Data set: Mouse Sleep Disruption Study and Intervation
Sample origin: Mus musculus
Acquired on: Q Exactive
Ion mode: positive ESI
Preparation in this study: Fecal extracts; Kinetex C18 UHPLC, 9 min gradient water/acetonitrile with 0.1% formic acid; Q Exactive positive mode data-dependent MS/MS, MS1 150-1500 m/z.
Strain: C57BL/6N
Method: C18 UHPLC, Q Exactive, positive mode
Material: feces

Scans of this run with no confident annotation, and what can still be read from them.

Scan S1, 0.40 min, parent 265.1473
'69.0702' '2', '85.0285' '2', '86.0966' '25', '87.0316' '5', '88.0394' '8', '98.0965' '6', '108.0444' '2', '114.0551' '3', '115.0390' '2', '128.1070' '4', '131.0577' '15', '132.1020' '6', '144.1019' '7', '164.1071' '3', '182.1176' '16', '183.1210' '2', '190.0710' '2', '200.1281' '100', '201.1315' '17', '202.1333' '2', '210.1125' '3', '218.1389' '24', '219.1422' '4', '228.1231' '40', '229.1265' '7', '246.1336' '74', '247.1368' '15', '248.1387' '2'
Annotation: Likely formula C11H21NO6 ([M+H]+, ion C11H22NO6+). What was isolated is the M+1 isotope of that ion. Confidence 0.79.

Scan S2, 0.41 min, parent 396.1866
'57.0340' '6' <C3H5O+>, '69.0338' '2', '73.0287' '11' <C3H5O2+>, '85.0286' '5' <C4H5O2+>, '86.0966' '12' <C5H12N+>, '88.0394' '8' <C3H6NO2+>, '97.0285' '2', '98.0965' '2', '115.0391' '5' <C5H7O3+>, '131.0577' '5', '132.1019' '6' <C6H14NO2+>, '133.0495' '3', '144.1020' '9' <C7H14NO2+>, '164.1071' '2', '182.1177' '7' <C10H16NO2+>, '190.0710' '2', '200.1282' '50' <C10H18NO3+>, '201.1316' '5', '210.1127' '5' <C11H16NO3+>, '218.1389' '18' <C10H20NO4+>, '219.1424' '2', '228.1232' '25' <C11H18NO4+>, '229.1264' '3', '246.1336' '100' <C11H20NO5+>, '247.1370' '13', '264.1441' '12' <C11H22NO6+>, '332.1702' '4', '378.1762' '8' <C16H28NO9+ (H2O lost)>
Annotation: Likely formula C16H29NO10 ([M+H]+, ion C16H30NO10+). Confidence 0.80.

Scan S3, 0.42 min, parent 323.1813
'58.0657' '8' <C3H8N+>, '60.0561' '100', '84.0810' '3', '86.0966' '2', '101.1074' '3', '127.0867' '40' <C6H11N2O+>, '128.0903' '3', '150.0550' '2', '176.0708' '3', '219.0767' '3', '238.1552' '5' <C12H20N3O2+ (C2H3N3O lost)>, '264.1341' '21' <C13H18N3O3+ (CH5N3 lost)>, '265.1374' '4'
Annotation: Ion formula probably C14H23N6O3+. Confidence 0.58.

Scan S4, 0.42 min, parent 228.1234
'69.0340' '10' <C4H5O+>, '69.0702' '10' <C5H9+>, '70.0656' '36' <C4H8N+>, '72.0812' '49' <C4H10N+>, '84.0446' '51' <C4H6NO+>, '84.0810' '52' <C5H10N+>, '86.0966' '37' <C5H12N+>, '96.0445' '10' <C5H6NO+>, '99.0442' '21' <C5H7O2+>, '108.0445' '21' <C6H6NO+>, '112.0507' '11', '114.0552' '25' <C5H8NO2+>, '116.0708' '30' <C5H10NO2+>, '118.0864' '30' <C5H12NO2+>, '126.0552' '25' <C6H8NO2+>, '129.1023' '10', '136.0395' '16', '142.0865' '25' <C7H12NO2+ (C4H6O2 lost)>, '154.0499' '18' <C7H8NO3+ (C4H10O lost)>, '164.1073' '17' <C10H14NO+ (CH2O2 + H2O lost)>, '182.0450' '34', '182.1176' '98' <C10H16NO2+ (CH2O2 lost)>, '183.1121' '55', '193.0973' '20', '201.0190' '10', '210.0400' '30', '211.1077' '22', '228.1225' '100' <C11H18NO4+ precursor>
Annotation: Likely formula C11H17NO4 ([M+H]+, ion C11H18NO4+). Confidence 0.84.
Candidates for C11H17NO4 [M+H]+, with the chance of each: CCC(C)C(NC(=O)C=CC(C)=O)C(=O)O (in silico) 6% | CC(C)C(NCc1ccc(CO)o1)C(=O)O 4% | something else 90%

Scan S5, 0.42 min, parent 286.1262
'70.0655' '11' <C4H8N+>, '72.0812' '3' <C4H10N+>, '84.0810' '7' <C5H10N+>, '86.0966' '3' <C5H12N+>, '97.0286' '9' <C5H5O2+>, '112.0507' '49', '113.0211' '17' <C3H6NaO3+>, '116.0707' '8' <C5H10NO2+>, '129.1023' '11', '136.0619' '32', '152.0569' '15', '153.0407' '4', '153.0617' '10', '154.0840' '16' <C6H13NNaO2+>, '169.1333' '3', '171.0505' '13', '171.1131' '5', '172.0584' '6' <C5H11NNaO4+>, '188.1043' '3', '196.0946' '46' <C8H15NNaO3+ (C3H6O3 lost)>, '197.0981' '5', '206.1153' '6' <C10H17NNaO2+ (CH4O4 lost)>, '226.1053' '5' <C9H17NNaO4+ (C2H4O2 lost)>, '241.1185' '4', '242.1365' '3' <C10H21NNaO4+ (CO2 lost)>, '250.1049' '6', '268.1151' '7' <C11H19NNaO5+ (H2O lost)>, '286.1259' '100' <C11H21NNaO6+ precursor>
Annotation: Ion formula C11H21NNaO6+; adduct and structure open. This ion alone may not settle the call. Confidence 0.96.

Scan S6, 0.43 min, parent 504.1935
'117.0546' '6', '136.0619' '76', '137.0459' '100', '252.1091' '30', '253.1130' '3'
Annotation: Ion formula C18H34NO15+; adduct and structure open. This scan alone may not settle the call.

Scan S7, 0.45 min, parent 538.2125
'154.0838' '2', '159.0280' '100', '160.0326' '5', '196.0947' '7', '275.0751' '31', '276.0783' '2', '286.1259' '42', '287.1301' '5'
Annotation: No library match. Formula candidates: C20H37NNaO14+, score 0.09.

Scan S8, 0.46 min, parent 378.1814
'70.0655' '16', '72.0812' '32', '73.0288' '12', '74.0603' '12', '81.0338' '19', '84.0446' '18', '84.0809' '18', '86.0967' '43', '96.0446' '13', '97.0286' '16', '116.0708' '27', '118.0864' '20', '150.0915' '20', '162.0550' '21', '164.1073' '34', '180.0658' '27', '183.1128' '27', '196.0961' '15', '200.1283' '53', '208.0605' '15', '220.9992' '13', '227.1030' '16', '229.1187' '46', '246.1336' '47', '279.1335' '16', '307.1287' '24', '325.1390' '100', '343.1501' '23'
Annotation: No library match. No formula scored well. Low-mass fragments fit 118.0864 C5H12NO2+, 116.0708 C5H10NO2+, 86.0967 C5H12N+, 84.0809 C5H10N+, 84.0446 C4H6NO+, 74.0603 C3H8NO+, 73.0288 C3H5O2+, 72.0812 C4H10N+, 70.0655 C4H8N+. Possible markers: 86.0967 (leucine or isoleucine immonium), 84.0809 (lysine or pipecolate immonium), 84.0446 (glutamate or glutamine fragment).

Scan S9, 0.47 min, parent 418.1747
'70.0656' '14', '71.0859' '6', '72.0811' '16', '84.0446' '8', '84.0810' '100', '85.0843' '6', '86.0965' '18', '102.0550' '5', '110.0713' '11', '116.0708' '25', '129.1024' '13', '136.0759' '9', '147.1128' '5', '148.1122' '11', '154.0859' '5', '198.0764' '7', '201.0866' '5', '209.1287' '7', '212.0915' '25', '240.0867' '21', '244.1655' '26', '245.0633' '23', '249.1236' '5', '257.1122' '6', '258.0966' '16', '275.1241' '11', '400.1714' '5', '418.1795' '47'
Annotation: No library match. No formula scored well. Low-mass fragments fit 148.1122 C10H14N+, 147.1128 C6H15N2O2+, 116.0708 C5H10NO2+, 86.0965 C5H12N+, 84.0810 C5H10N+, 84.0446 C4H6NO+, 72.0811 C4H10N+, 71.0859 C5H11+, 70.0656 C4H8N+. Possible markers: 86.0965 (leucine or isoleucine immonium), 84.0810 (lysine or pipecolate immonium).

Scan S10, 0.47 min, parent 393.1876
'70.0655' '9' <C4H8N+>, '81.0338' '13' <C5H5O+>, '84.0447' '9' <C4H6NO+>, '84.0810' '14' <C5H10N+>, '86.0966' '33' <C5H12N+>, '96.0445' '18' <C5H6NO+>, '134.0600' '9' <C8H8NO+>, '140.0684' '33', '149.0236' '28' <C8H5O3+>, '150.0271' '15', '150.0553' '14' <C8H8NO2+>, '151.0393' '24' <C8H7O3+>, '164.1072' '51' <C10H14NO+>, '178.0504' '17' <C9H8NO3+>, '179.0342' '60' <C9H7O4+>, '182.0449' '12' <C8H8NO4+>, '182.1174' '11' <C10H16NO2+>, '196.0609' '19' <C9H10NO4+>, '200.1284' '46' <C10H18NO3+>, '226.0711' '11', '238.0712' '15', '316.1021' '10' <C13H18NO8+ (C3H11NO lost)>, '339.1556' '100' <C16H23N2O6+ (3 H2O lost)>, '340.1589' '23', '357.1667' '16' <C16H25N2O7+ (2 H2O lost)>, '358.1140' '15', '375.1781' '9' <C16H27N2O8+ (H2O lost)>, '376.1252' '15'
Annotation: Ion formula probably C16H29N2O9+. Confidence 0.59.
Candidates for C16H28N2O9 [M+H]+, with the chance of each: CCCCC(=O)NCC(O)C(O)C1OC(O)(C(=O)O)CC(O)C1NC(C)=O 19% | CCC(C)C(=O)NCC(O)C(O)C1OC(O)(C(=O)O)CC(O)C1NC(C)=O 5% | something else 76%

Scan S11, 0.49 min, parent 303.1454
'70.0655' '10' <C4H8N+>, '72.0811' '19' <C4H10N+>, '75.0557' '5' <C2H7N2O+>, '84.0445' '6' <C4H6NO+>, '84.0810' '14' <C5H10N+>, '86.0966' '47' <C5H12N+>, '110.0714' '100' <C5H8N3+>, '111.0749' '5', '116.0705' '8' <C5H10NO2+>, '118.0865' '7' <C5H12NO2+>, '129.1023' '10' <C6H13N2O+>, '130.0863' '4', '133.0607' '14' <C4H9N2O3+>, '138.0663' '6' <C6H8N3O+>, '140.0343' '7' <C6H6NO3+>, '141.0660' '6' <C6H9N2O2+>, '143.1181' '68' <C7H15N2O+>, '155.1178' '4', '156.0771' '10' <C6H10N3O2+>, '157.1337' '4', '159.0765' '8' <C6H11N2O3+>, '171.1129' '14' <C8H15N2O2+>, '187.0714' '6', '188.0546' '5', '200.1398' '10', '257.1390' '6' <C14H17N4O+ (CH2O2 lost)>, '285.1331' '8', '303.1445' '15' <C15H19N4O3+ precursor>
Annotation: Tentatively Histidinyl-Phenylalanine, NC(Cc1cnc[nH]1)C(=O)NC(Cc1ccccc1)C(=O)O or a related isomer (C15H18N4O3, [M+H]+). Likely class: Carboxylic acids and derivatives. Confidence 0.51.
Candidates for C15H18N4O3 [M+H]+, with the chance of each: Histidinyl-Phenylalanine, NC(Cc1cnc[nH]1)C(=O)NC(Cc1ccccc1)C(=O)O 14% | Phe-his, NC(Cc1ccccc1)C(=O)NC(Cc1cnc[nH]1)C(=O)O 6% | something else 80%

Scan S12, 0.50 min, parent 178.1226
'55.9349' '1', '58.0657' '20' <C3H8N+ dimethyliminium>, '59.0734' '1', '70.0654' '2' <C4H8N+>, '73.0288' '4', '84.0810' '2' <C5H10N+ (C6H6O lost)>, '86.0967' '2' <C5H12N+ (C6H4O lost)>, '88.0217' '1', '88.9685' '1', '91.0543' '10' <C7H7+ (C4H9NO lost)>, '105.0336' '1', '119.0493' '45' <C8H7O+ (piece *CC(=O)c1ccccc1)>, '120.0526' '4', '128.9509' '5', '130.9822' '1', '135.9454' '2', '146.9615' '4', '149.0125' '2', '153.9561' '1', '153.9979' '1', '155.9747' '1', '158.9616' '1', '160.0761' '4', '172.9530' '2', '178.1228' '100' <C11H16NO+ precursor>
Annotation: [M]+ of C11H16NO, probably trimethyl(phenacyl)azanium, C[N+](C)(C)CC(=O)c1ccccc1. Confidence 0.75.
Candidates for C11H16NO [M]+, with the chance of each: trimethyl(phenacyl)azanium, C[N+](C)(C)CC(=O)c1ccccc1 75% | something else 25%

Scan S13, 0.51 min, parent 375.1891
'70.0655' '10' <C4H8N+>, '72.0812' '15' <C4H10N+>, '84.0446' '13' <C4H6NO+>, '84.0809' '20' <C5H10N+>, '86.0966' '100' <C5H12N+>, '88.0393' '6' <C3H6NO2+>, '102.0550' '9' <C4H8NO2+>, '116.0708' '7' <C5H10NO2+>, '118.0864' '8' <C5H12NO2+>, '129.1023' '10' <C6H13N2O+>, '130.0498' '9' <C5H8NO3+>, '134.0448' '16' <C4H8NO4+>, '141.1024' '8' <C7H13N2O+>, '147.0768' '8' <C5H11N2O3+>, '148.0606' '10' <C5H10NO4+>, '155.1179' '12' <C8H15N2O+>, '183.1132' '14' <C9H15N2O2+>, '196.1454' '6' <C10H18N3O+>, '197.1290' '7' <C10H17N2O2+>, '200.1394' '48' <C9H18N3O2+>, '201.1233' '10' <C9H17N2O3+>, '201.1424' '6', '215.1395' '17' <C10H19N2O3+>, '228.1349' '12' <C10H18N3O3+>, '229.1186' '8' <C10H17N2O4+>, '243.1332' '12' <C11H19N2O4+>, '245.0764' '10' <C9H13N2O6+>, '357.1762' '5' <C15H25N4O6+ (H2O lost)>
Annotation: Tentatively Leu-Asp-Gln, CC(C)CC(N)C(=O)NC(CC(=O)O)C(=O)NC(CCC(N)=O)C(=O)O or a related isomer (C15H26N4O7, [M+H]+). Confidence 0.52.

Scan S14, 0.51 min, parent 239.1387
'58.0657' '52' <C3H8N+>, '70.0655' '11' <C4H8N+>, '72.0811' '18' <C4H10N+>, '73.0288' '7' <C3H5O2+>, '84.0810' '22' <C5H10N+>, '86.0967' '12' <C5H12N+>, '89.0599' '37', '102.0915' '100' <C5H12NO+>, '105.0336' '6' <C7H5O+>, '112.0395' '7' <C5H6NO2+>, '129.1022' '9' <C6H13N2O+>, '133.0862' '16', '136.0758' '25' <C8H10NO+>, '139.0862' '7' <C7H11N2O+>, '140.0343' '94' <C6H6NO3+ (C6H13N lost)>, '140.0687' '12', '150.0554' '15' <C8H8NO2+ (C4H11NO lost)>, '165.0547' '11' <C9H9O3+ (C3H10N2 lost)>, '176.0704' '7' <C10H10NO2+ (C2H9NO lost)>, '179.1550' '8', '182.0811' '16' <C9H12NO3+ (C3H7N lost)>, '189.0078' '8', '192.0882' '13', '193.0976' '11' <C10H13N2O2+ (C2H6O lost)>, '194.0818' '8' <C10H12NO3+ (C2H7N lost)>, '195.1237' '9', '196.1808' '9', '239.1377' '64' <C12H19N2O3+ precursor>
Annotation: Ion formula probably C12H19N2O3+. This scan alone may not settle the call. Confidence 0.83.

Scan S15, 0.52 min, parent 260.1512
'69.0703' '4' <C5H9+>, '70.0655' '11' <C4H8N+>, '72.0811' '11' <C4H10N+>, '84.0446' '11' <C4H6NO+>, '84.0810' '28' <C5H10N+>, '86.0966' '100' <C5H12N+>, '87.0315' '4', '115.0867' '8', '116.0706' '7' <C5H10NO2+>, '118.0864' '5' <C5H12NO2+>, '126.0915' '4' <C7H12NO+>, '127.0504' '6', '128.0708' '4' <C6H10NO2+>, '128.1070' '4' <C7H14NO+>, '129.1021' '12', '130.0862' '7' <C6H12NO2+>, '132.1021' '5' <C6H14NO2+>, '143.0813' '6', '145.0736' '6', '157.1338' '71', '158.1371' '4', '185.1286' '16', '189.1237' '7', '197.1287' '6', '214.1438' '24' <C11H20NO3+ (CH2O2 lost)>, '215.1463' '4', '242.1399' '13' <C12H20NO4+ (H2O lost)>, '260.1490' '14' <C12H22NO5+ precursor>
Annotation: Ion formula probably C12H22NO5+. This scan alone may not settle the call. Confidence 0.62.

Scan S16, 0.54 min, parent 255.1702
'60.0813' '6' <C3H10N+>, '70.0655' '8' <C4H8N+>, '71.0859' '3' <C5H11+>, '72.0810' '3' <C4H10N+>, '84.0810' '15' <C5H10N+>, '86.0967' '7' <C5H12N+>, '89.0598' '3', '116.0707' '4' <C5H10NO2+>, '120.0809' '6' <C8H10N+>, '123.0551' '3' <C6H7N2O+>, '125.0710' '8' <C6H9N2O+>, '126.0551' '6' <C6H8NO2+>, '130.0866' '7' <C6H12NO2+>, '139.0867' '3' <C7H11N2O+>, '149.0597' '5', '153.0547' '6' <C8H9O3+>, '167.0818' '3' <C8H11N2O2+ (C5H12O lost)>, '169.1335' '3' <C9H17N2O+ (C4H6O2 lost)>, '185.0924' '14' <C8H13N2O3+ (C5H10 lost)>, '192.1022' '5' <C11H14NO2+ (C2H9NO lost)>, '195.0647' '5', '195.1126' '5' <C10H15N2O2+ (C3H8O lost)>, '195.1493' '21' <C11H19N2O+ (C2H4O2 lost)>, '197.1289' '11' <C10H17N2O2+ (C3H6O lost)>, '210.1124' '3' <C11H16NO3+ (C2H7N lost)>, '238.1204' '5', '239.1488' '3', '255.1701' '100' <C13H23N2O3+ precursor>
Annotation: Ion formula probably C13H23N2O3+. This ion alone may not settle the call. Confidence 0.66.

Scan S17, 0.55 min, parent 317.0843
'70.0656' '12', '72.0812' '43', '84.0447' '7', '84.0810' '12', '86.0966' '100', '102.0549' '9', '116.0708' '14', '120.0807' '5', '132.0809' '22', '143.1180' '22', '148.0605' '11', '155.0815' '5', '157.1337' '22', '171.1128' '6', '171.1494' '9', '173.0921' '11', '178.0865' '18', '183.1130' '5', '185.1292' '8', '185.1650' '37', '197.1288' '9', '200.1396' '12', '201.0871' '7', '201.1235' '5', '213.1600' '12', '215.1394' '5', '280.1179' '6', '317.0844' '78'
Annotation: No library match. No formula scored well. Low-mass fragments fit 116.0708 C5H10NO2+, 102.0549 C4H8NO2+, 86.0966 C5H12N+, 84.0810 C5H10N+, 84.0447 C4H6NO+, 72.0812 C4H10N+, 70.0656 C4H8N+. Possible markers: 86.0966 (leucine or isoleucine immonium).

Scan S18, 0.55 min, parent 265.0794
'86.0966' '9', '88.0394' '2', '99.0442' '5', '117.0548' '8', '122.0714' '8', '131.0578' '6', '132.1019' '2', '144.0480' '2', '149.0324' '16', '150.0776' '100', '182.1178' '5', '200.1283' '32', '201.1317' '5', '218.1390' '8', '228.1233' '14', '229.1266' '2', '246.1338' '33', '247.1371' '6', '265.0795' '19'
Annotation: Ion formula C10H14N2NaO5+; adduct and structure open.

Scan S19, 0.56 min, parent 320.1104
'60.0561' '39', '70.0655' '5' <C4H8N+>, '72.0812' '6' <C4H10N+>, '84.0810' '6' <C5H10N+>, '86.0352' '4', '86.0966' '22' <C5H12N+>, '99.0918' '6', '113.0211' '11' <C3H6NaO3+>, '113.0710' '6', '138.0550' '6' <C7H8NO2+>, '164.0707' '7' <C9H10NO2+>, '171.0505' '13', '173.1286' '29', '188.0684' '17' <C9H11NNaO2+>, '200.0685' '4' <C10H11NNaO2+>, '200.1282' '4' <C10H18NO3+>, '201.1235' '6', '219.0773' '6', '219.1127' '8', '230.0790' '38' <C11H13NNaO3+ (C3H6O3 lost)>, '231.0817' '5', '236.1396' '26', '240.0997' '6' <C13H15NNaO2+ (CH4O4 lost)>, '262.1187' '6' <C13H19NaO4+•>, '267.1339' '14', '284.0892' '4', '302.0985' '8' <C14H17NNaO5+ (H2O lost)>, '320.1103' '100' <C14H19NNaO6+ precursor>
Annotation: Ion formula probably C14H19NNaO6+. Confidence 0.50.
Candidates for C14H19NO6 [M+Na]+, with the chance of each: O=C(O)C(Cc1ccccc1)NCC(=O)C(O)C(O)CO 30% | something else 70%
